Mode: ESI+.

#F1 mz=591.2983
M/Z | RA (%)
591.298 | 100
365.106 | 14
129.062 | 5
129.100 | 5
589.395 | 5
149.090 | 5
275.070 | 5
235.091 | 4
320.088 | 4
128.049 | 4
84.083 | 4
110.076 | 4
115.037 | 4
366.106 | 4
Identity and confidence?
Small ions: 128.049 C9H6N+. Elutes at 6.2 min.

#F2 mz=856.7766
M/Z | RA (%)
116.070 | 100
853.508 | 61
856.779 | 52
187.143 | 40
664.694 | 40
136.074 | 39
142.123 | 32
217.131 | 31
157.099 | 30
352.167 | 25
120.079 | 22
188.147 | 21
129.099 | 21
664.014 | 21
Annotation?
Small ions: 142.123 C8H16NO+, 116.070 C5H10NO2+. Elutes at 6.4 min.

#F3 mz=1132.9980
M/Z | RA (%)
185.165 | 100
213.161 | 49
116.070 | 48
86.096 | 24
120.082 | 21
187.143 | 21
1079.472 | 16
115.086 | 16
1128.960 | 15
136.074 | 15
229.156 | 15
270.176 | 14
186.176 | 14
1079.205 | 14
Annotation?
Small ions: 116.070 C5H10NO2+, 115.086 C5H11N2O+, 86.096 C5H12N+. Commonly read as 86.096 (leucine or isoleucine immonium), though other structures fit. Elutes at 6.5 min.

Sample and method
Organism or sample type: Solanum tuberosum
Instrument: maXis Impact
Sample: strain: All Blue; treatment: raw (unprocessed); material: potato tuber; method: C18 reversed-phase, positive polarity, maXis Impact; flesh color: Purple
Dataset: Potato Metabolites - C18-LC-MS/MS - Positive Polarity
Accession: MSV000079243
